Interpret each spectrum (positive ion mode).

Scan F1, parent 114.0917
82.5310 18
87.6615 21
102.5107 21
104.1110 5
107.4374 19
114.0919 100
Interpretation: Best ion formula, uncertain: C6H12NO+. This scan alone may not settle the call. tR 310 s.

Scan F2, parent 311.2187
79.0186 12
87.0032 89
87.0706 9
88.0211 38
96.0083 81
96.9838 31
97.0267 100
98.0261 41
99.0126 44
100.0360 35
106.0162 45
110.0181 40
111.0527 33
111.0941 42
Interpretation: Small ions: 96.0083 C4H2NO2+, 79.0186 C5H3O+. tR 306 s.

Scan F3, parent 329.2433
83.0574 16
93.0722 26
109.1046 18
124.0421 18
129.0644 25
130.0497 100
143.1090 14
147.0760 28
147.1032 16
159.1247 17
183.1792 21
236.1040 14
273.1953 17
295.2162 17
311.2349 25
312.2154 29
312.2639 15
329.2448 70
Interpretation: Best ion formula, uncertain: C17H33N2O4+. tR 307 s.

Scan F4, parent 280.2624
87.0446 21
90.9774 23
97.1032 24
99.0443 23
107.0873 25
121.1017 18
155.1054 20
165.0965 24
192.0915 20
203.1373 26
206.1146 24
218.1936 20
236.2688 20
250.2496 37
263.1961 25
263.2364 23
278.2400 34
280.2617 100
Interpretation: Best ion formula, uncertain: C18H34NO+. This scan alone may not settle the call. Much of the strong signal is not assigned to this ion. tR 298 s.

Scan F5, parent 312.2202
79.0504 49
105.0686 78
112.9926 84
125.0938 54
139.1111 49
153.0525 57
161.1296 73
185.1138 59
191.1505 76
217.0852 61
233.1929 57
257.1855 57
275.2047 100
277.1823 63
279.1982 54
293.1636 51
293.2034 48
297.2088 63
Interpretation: Best ion formula, uncertain: C17H30NO4+. Another ion of the same compound would help confirm this. Much of the strong signal is not assigned to this ion. tR 307 s.

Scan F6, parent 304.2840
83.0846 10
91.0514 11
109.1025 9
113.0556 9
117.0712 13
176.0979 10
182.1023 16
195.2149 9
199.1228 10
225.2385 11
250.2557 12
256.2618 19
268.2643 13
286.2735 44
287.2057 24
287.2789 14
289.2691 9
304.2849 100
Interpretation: Best ion formula, uncertain: C17H38NO3+. tR 309 s.

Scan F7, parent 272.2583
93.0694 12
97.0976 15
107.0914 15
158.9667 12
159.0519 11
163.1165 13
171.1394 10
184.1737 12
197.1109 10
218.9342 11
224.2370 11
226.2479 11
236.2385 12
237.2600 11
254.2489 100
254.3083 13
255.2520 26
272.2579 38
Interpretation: C16H34NO2+; most likely C16H33NO2 as [M+H]+. No structure assigned. tR 302 s.

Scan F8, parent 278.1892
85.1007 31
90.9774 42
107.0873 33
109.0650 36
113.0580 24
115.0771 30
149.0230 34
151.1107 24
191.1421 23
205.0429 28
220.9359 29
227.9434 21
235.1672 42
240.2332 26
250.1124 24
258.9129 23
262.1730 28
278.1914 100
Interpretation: Best ion formula, uncertain: C20H24N+. This scan alone may not settle the call. Much of the strong signal is not assigned to this ion. tR 295 s.

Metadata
Sample origin: Homo sapiens
Acquired on: maXis
Material: skin swab, Face
Method: C18 positive ESI, maXis Q-TOF
Treatment: personal products resumed
Time: week 9
Clinical group: healthy
Data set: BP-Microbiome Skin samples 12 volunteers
